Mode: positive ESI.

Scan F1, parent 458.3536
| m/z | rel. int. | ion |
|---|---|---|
| 315.1835 | 100 | C16H27O6+ (C9H21N lost) |
| 133.0874 | 98 |  |
| 165.0928 | 83 | C10H13O2+ |
| 121.0660 | 65 | C8H9O+ |
| 291.2348 | 46 |  |
| 247.2081 | 33 | C17H27O+ |
| 209.1194 | 31 | C12H17O3+ |
| 177.1140 | 17 |  |
| 147.0821 | 12 | C10H11O+ |
| 227.1304 | 8 | C12H19O4+ |
Result: Tentatively CCCCCCC(C)(C)c1ccc(OCCOCCOCCOCCOCCO)cc1 or a related isomer (C25H44O6, [M+NH4]+). tR 21.2 min.
Possible structures for C25H44O6 [M+NH4]+ (probability): CCCCCCC(C)(C)c1ccc(OCCOCCOCCOCCOCCO)cc1 (39%); CCCCCCCCCc1ccc(OCCOCCOCCOCCOCCO)cc1 (11%); CCCCCC(C)(CC)c1ccc(OCCOCCOCCOCCOCCO)cc1 (4%); CCC(C)CCC(CC)c1ccc(OCCOCCOCCOCCOCCO)cc1 (4%); not listed (42%)

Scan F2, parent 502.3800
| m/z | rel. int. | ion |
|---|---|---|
| 133.0874 | 100 |  |
| 121.0662 | 70 | C8H9O+ |
| 165.0929 | 70 | C10H13O2+ |
| 291.2353 | 67 |  |
| 247.2085 | 57 | C17H27O+ |
| 209.1196 | 23 | C12H17O3+ |
| 177.1140 | 21 |  |
| 147.0822 | 19 | C10H11O+ |
| 359.2111 | 18 | C18H31O7+ (C9H21N lost) |
| 443.2814 | 13 |  |
Result: Tentatively CCCCCCCCCc1ccc(OCCOCCOCCOCCOCCOCCO)cc1 or a related isomer (C27H48O7, [M+NH4]+). Class: Benzene and substituted derivatives. tR 21.2 min.
Possible structures for C27H48O7 [M+NH4]+ (probability): CCCCCCCCCc1ccc(OCCOCCOCCOCCOCCOCCO)cc1 (37%); CCCCCCC(C)(C)c1ccc(OCCOCCOCCOCCOCCOCCO)cc1 (29%); CCC(C)CCC(CC)c1ccc(OCCOCCOCCOCCOCCOCCO)cc1 (4%); not listed (30%)

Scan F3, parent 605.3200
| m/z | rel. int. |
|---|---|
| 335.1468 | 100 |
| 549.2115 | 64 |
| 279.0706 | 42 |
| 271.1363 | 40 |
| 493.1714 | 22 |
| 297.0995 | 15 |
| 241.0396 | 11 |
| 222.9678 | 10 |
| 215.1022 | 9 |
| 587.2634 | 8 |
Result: Composition C33H51O6P2+; not identified further. This scan alone may not settle the call. tR 21.2 min.

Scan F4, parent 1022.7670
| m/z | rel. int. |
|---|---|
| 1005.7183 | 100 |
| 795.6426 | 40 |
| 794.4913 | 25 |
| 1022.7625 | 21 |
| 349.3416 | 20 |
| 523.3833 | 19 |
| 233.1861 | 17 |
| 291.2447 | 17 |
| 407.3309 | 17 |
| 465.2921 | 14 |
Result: Tentative composition C51H108NO18+. This scan alone may not settle the call. tR 21.4 min.

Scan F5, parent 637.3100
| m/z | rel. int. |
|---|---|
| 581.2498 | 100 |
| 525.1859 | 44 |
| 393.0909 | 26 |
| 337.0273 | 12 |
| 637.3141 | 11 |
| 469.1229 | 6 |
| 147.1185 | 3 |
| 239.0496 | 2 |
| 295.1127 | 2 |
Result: Mass differences fit C4H8 to 581.2498. Formula candidates: C27H50NaO15+ (100% of fragment height). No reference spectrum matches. tR 21.5 min.

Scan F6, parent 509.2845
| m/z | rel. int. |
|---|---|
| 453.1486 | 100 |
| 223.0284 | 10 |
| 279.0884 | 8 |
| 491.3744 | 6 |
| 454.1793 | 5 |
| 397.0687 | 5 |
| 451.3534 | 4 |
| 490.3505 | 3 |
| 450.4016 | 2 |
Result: Composition C29H43NaO4P+; not identified further. This ion alone may not settle the call. Some main peaks are unassigned, so the spectrum may be mixed. tR 21.8 min.

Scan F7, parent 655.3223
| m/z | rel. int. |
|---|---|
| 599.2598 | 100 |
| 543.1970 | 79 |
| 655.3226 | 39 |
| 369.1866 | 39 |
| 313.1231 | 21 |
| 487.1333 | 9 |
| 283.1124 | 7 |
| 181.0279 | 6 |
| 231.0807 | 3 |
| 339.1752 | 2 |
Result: Mass differences fit C4H8 to 599.2598. Formula candidates: C40H44N2NaO5+ (100% of fragment height). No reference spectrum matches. tR 21.9 min.

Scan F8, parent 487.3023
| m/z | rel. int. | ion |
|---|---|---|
| 375.1766 | 100 | C21H28O4P+ (C8H16 lost) |
| 431.2395 | 19 | C25H36O4P+ (C4H8 lost) |
| 319.1130 | 15 | C17H20O4P+ (C12H24 lost) |
| 257.0605 | 14 |  |
| 313.1235 | 10 |  |
| 487.2980 | 7 | C29H44O4P+ precursor |
| 431.0722 | 3 |  |
| 227.0495 | 3 |  |
| 175.0171 | 2 |  |
Result: Ion C29H44O4P+, likely [M+H]+ of C29H43O4P; structure open. Class: Organic phosphoric acids and derivatives. tR 21.9 min.
Possible structures for C29H43O4P [M+H]+ (probability): CC(C)(C)c1cc2c(c(C(C)(C)C)c1)OP(=O)(O)Oc1c(cc(C(C)(C)C)cc1C(C)(C)C)C2 (53%); CC(C)(C)c1ccc2c(C(C)(C)C)c1Cc1c(C(C)(C)C)ccc(c1C(C)(C)C)OP(=O)(O)O2 (4%); COP1(=O)Oc2c(cc(C(C)(C)C)cc2C(C)(C)C)-c2cc(C(C)(C)C)cc(C(C)(C)C)c2O1 (4%); CC(C)(C)c1cc2c(c(C(C)(C)C)c1)Cc1c(cc(C(C)(C)C)cc1C(C)(C)C)OP(=O)(O)O2 (4%); not listed (35%)

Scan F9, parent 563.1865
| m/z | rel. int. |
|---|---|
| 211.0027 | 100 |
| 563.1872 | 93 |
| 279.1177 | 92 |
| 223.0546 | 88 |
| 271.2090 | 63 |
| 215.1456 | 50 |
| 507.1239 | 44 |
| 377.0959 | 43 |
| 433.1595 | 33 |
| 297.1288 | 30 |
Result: Mass differences fit C4H8 to 507.1239. Formula candidates: C24H37O11P2+ (100% of fragment height). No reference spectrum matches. tR 22.1 min.

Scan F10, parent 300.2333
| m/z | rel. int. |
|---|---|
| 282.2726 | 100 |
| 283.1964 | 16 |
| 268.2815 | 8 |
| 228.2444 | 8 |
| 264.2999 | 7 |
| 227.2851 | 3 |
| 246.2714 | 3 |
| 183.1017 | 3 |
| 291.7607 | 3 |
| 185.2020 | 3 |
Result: Composition C18H31NNaO+; not identified further. This ion alone may not settle the call. Some main peaks are unassigned, so the spectrum may be mixed. tR 22.2 min.

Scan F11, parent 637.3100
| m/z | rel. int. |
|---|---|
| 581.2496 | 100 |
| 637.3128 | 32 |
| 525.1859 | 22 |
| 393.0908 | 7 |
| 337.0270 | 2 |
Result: Mass differences fit C4H8 to 581.2496. Formula candidates: C29H49O15+ (100% of fragment height). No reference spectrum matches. tR 22.5 min.

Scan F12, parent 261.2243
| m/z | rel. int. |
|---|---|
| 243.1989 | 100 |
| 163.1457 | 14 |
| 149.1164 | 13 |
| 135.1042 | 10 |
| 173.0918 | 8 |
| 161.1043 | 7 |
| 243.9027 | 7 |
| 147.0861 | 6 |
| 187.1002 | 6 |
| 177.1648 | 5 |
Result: Tentative composition C18H29O+. This scan alone may not settle the call. Some main peaks are unassigned, so the spectrum may be mixed. tR 22.7 min.

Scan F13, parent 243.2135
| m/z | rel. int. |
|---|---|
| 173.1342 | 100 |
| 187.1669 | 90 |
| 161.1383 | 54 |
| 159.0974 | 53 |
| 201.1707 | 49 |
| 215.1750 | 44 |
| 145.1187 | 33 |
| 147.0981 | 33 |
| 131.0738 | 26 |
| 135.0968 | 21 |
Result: Small ions: 173.1342 C13H17+. No confident formula. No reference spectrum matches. tR 22.8 min.

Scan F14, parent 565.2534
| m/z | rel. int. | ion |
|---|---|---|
| 223.0544 | 100 | C11H12O3P+ |
| 279.1172 | 71 | C15H20O3P+ |
| 271.2086 | 58 | C19H27O+ |
| 215.1455 | 53 | C15H19O+ |
| 377.0956 | 50 | C15H23O7P2+ (C14H20 lost) |
| 565.2547 | 48 | C29H43O7P2+ precursor |
| 453.1278 | 44 | C21H27O7P2+ (C8H16 lost) |
| 509.1906 | 40 | C25H35O7P2+ (C4H8 lost) |
| 159.0823 | 28 | C11H11O+ |
| 120.9835 | 27 |  |
Result: Tentative composition C29H43O7P2+. tR 22.8 min.

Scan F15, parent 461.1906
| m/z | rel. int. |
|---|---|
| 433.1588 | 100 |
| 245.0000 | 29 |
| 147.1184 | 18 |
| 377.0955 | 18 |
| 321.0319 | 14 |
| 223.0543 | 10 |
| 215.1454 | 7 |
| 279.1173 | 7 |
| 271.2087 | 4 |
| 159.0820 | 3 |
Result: Mass differences fit C2H4 to 433.1588. Small ions: 147.1184 C11H15+. No confident formula. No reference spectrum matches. tR 22.9 min.

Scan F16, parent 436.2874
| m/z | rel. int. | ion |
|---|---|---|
| 155.0121 | 100 | C3H8O5P+ |
| 265.2552 | 38 | C18H33O+ (C3H10NO5P lost) |
| 247.2442 | 15 | C18H31+ (C3H12NO6P lost) |
| 135.1181 | 11 | C10H15+ |
| 98.9854 | 10 | H4O4P+ |
| 121.1025 | 7 | C9H13+ |
| 95.0865 | 5 | C7H11+ |
| 109.1022 | 5 | C8H13+ |
| 149.1355 | 4 |  |
| 180.9208 | 3 |  |
Result: Tentative composition C21H43NO6P+. tR 23.0 min.

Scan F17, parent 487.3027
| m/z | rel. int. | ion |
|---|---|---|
| 375.1760 | 100 | C21H28O4P+ (C8H16 lost) |
| 181.1241 | 21 |  |
| 431.2388 | 17 | C25H36O4P+ (C4H8 lost) |
| 319.1127 | 16 | C17H20O4P+ (C12H24 lost) |
| 232.1120 | 14 |  |
Result: Ion C29H44O4P+, likely [M+H]+ of C29H43O4P; structure open. Class: Organic phosphoric acids and derivatives. tR 23.0 min.
Possible structures for C29H43O4P [M+H]+ (probability): CC(C)(C)c1cc2c(c(C(C)(C)C)c1)OP(=O)(O)Oc1c(cc(C(C)(C)C)cc1C(C)(C)C)C2 (53%); CC(C)(C)c1ccc2c(C(C)(C)C)c1Cc1c(C(C)(C)C)ccc(c1C(C)(C)C)OP(=O)(O)O2 (4%); COP1(=O)Oc2c(cc(C(C)(C)C)cc2C(C)(C)C)-c2cc(C(C)(C)C)cc(C(C)(C)C)c2O1 (4%); CC(C)(C)c1cc2c(c(C(C)(C)C)c1)Cc1c(cc(C(C)(C)C)cc1C(C)(C)C)OP(=O)(O)O2 (4%); not listed (35%)

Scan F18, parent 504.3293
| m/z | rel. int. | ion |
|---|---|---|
| 375.1759 | 100 | C21H28O4P+ (C8H19N lost) |
| 431.2388 | 80 | C25H36O4P+ (C4H11N lost) |
| 487.3011 | 28 | C29H44O4P+ (NH3 lost) |
| 319.1137 | 7 | C17H20O4P+ (C12H27N lost) |
| 445.2747 | 4 |  |
Result: Tentative composition C29H47NO4P+. tR 23.1 min.
Possible structures for C29H43O4P [M+NH4]+ (probability): CC(C)(C)c1cc2c(c(C(C)(C)C)c1)OP(=O)(O)Oc1c(cc(C(C)(C)C)cc1C(C)(C)C)C2 (47%); not listed (53%)

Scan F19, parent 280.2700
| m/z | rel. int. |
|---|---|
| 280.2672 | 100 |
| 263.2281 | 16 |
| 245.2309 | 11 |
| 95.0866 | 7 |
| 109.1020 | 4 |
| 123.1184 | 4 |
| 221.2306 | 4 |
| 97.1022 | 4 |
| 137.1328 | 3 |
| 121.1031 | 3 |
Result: No confident formula. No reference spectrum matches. tR 23.1 min.

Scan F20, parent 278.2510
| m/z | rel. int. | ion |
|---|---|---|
| 262.2188 | 100 | C17H28NO+ (CH4 lost) |
| 244.2218 | 37 | C18H28+• |
| 261.2119 | 13 |  |
| 178.1483 | 4 |  |
| 164.1106 | 4 |  |
| 243.1700 | 3 |  |
| 223.2036 | 3 |  |
| 177.1207 | 3 |  |
| 163.1015 | 2 |  |
| 123.1336 | 2 |  |
Result: Tentative composition C18H32NO+. tR 23.2 min.

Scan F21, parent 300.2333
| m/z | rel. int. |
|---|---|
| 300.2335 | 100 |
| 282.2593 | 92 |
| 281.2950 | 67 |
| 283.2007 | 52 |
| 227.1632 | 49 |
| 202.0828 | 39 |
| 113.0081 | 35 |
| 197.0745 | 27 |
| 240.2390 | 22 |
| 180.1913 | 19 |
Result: Composition C18H31NNaO+; not identified further. This ion alone may not settle the call. Some main peaks are unassigned, so the spectrum may be mixed. tR 23.2 min.

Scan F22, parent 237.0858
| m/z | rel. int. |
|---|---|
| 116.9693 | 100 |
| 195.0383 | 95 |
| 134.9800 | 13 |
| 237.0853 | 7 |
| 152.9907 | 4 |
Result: Likely calcium adduct ion: CaC8H21O3S+. tR 23.2 min.

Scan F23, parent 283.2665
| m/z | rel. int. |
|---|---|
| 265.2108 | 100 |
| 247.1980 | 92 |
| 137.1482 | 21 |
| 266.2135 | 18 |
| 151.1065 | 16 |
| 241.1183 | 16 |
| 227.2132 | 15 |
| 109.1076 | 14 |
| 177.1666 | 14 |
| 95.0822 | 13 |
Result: Composition C18H35O2+; not identified further. This scan alone may not settle the call. Some main peaks are unassigned, so the spectrum may be mixed. tR 23.3 min.

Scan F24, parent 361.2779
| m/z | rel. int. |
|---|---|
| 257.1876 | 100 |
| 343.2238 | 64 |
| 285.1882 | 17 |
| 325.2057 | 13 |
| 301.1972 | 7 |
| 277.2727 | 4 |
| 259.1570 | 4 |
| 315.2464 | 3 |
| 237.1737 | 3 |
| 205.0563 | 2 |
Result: Composition C23H37O3+; not identified further. This scan alone may not settle the call. tR 23.4 min.

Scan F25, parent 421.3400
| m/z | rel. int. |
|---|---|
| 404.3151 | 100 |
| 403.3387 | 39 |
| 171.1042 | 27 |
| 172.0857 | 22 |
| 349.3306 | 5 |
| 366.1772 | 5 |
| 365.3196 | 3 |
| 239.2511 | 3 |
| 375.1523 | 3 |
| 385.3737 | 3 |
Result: Mass differences fit NH3 to 404.3151. Small ions: 171.1042 C9H15O3+. No confident formula. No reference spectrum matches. tR 23.5 min.

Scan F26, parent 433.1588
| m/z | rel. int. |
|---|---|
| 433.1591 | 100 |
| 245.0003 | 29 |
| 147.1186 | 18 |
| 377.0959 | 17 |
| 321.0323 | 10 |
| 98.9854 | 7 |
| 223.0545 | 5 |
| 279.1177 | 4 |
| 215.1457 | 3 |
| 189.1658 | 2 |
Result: Mass differences fit C4H8 to 377.0959. Small ions: 147.1186 C11H15+. No confident formula. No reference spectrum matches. tR 23.6 min.

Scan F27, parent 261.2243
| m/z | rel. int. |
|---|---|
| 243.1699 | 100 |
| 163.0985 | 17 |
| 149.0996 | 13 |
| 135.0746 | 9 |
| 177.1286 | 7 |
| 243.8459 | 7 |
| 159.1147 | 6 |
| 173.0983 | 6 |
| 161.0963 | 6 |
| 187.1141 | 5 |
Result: Tentative composition C18H29O+. This scan alone may not settle the call. Some main peaks are unassigned, so the spectrum may be mixed. tR 23.7 min.

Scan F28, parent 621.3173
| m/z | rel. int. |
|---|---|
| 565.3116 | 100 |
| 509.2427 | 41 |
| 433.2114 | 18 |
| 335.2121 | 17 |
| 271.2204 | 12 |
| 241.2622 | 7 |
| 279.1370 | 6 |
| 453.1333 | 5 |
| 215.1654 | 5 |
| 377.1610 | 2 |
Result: Composition C33H51O7P2+; not identified further. This scan alone may not settle the call. tR 23.9 min.

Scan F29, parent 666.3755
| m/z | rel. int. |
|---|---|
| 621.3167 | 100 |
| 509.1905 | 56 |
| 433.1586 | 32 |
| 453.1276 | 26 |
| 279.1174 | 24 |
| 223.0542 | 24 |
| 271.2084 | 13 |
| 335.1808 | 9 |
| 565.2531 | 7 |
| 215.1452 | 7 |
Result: Mass differences fit C2H7N to 621.3167. No confident formula. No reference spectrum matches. tR 24.0 min.

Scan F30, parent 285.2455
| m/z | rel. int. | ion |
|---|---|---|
| 285.2456 | 100 | C17H33O3+ precursor |
| 229.2186 | 14 | C14H29O2+ (C3H4O lost) |
| 95.0866 | 12 | C7H11+ (C10H22O3 lost) |
| 109.1024 | 8 | C8H13+ (C9H20O3 lost) |
| 211.2079 | 7 | C14H27O+ (C3H6O2 lost) |
| 123.1182 | 5 | C9H15+ (C8H18O3 lost) |
| 97.1022 | 4 | C7H13+ (C10H20O3 lost) |
| 111.1181 | 3 | C8H15+ (C9H18O3 lost) |
| 137.1339 | 2 | C10H17+ (C7H16O3 lost) |
| 103.0766 | 2 | C5H11O2+ (C12H22O lost) |
Result: Tentatively the lipid MG 14:0 (C17H34O4, [M+H-H2O]+). tR 24.0 min.

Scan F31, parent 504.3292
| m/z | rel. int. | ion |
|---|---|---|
| 375.1760 | 100 | C21H28O4P+ (C8H19N lost) |
| 431.2389 | 83 | C25H36O4P+ (C4H11N lost) |
| 445.2758 | 39 | C26H40NO3P+• |
| 487.3013 | 24 | C29H44O4P+ (NH3 lost) |
| 319.1127 | 8 | C17H20O4P+ (C12H27N lost) |
| 163.0173 | 7 | C5H8O4P+ |
| 224.1279 | 5 |  |
| 125.0011 | 5 | C2H6O4P+ |
| 181.0269 | 4 |  |
Result: Tentative composition C29H47NO4P+. tR 24.1 min.

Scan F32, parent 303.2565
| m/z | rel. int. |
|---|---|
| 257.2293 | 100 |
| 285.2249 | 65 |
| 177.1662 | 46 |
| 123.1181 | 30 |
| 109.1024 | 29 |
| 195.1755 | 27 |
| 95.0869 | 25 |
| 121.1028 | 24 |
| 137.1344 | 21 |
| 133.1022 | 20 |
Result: Small ions: 95.0869 C7H11+. No confident formula. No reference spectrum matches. tR 24.2 min.

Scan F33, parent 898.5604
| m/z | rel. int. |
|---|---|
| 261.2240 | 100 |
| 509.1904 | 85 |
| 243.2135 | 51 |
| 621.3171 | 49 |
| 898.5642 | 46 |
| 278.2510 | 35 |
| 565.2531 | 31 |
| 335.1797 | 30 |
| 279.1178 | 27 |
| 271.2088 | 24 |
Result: No confident formula. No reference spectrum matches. tR 24.2 min.

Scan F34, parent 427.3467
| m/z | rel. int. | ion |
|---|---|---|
| 301.2404 | 100 | C17H33O4+ (C8H14O lost) |
| 355.2878 | 49 | C21H39O4+ (C4H8O lost) |
| 283.2296 | 40 | C17H31O3+ (C8H16O2 lost) |
| 337.2772 | 31 | C21H37O3+ (C4H10O2 lost) |
| 237.2238 | 15 | C16H29O+ (C9H18O4 lost) |
| 265.2190 | 13 | C17H29O2+ (C8H18O3 lost) |
| 219.2130 | 9 | C16H27+ |
| 427.3458 | 6 | C25H47O5+ precursor |
| 109.1023 | 4 | C8H13+ |
| 95.0866 | 4 | C7H11+ |
Result: Tentative composition C25H47O5+. This scan alone may not settle the call. tR 24.3 min.

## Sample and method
Species: Mus musculus
Mass spectrometer: LTQ Orbitrap Velos
Preparation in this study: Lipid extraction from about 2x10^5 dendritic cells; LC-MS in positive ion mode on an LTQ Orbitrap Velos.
Material: dendritic cells
Time: 4 h
Treatment: mock inoculum
Method: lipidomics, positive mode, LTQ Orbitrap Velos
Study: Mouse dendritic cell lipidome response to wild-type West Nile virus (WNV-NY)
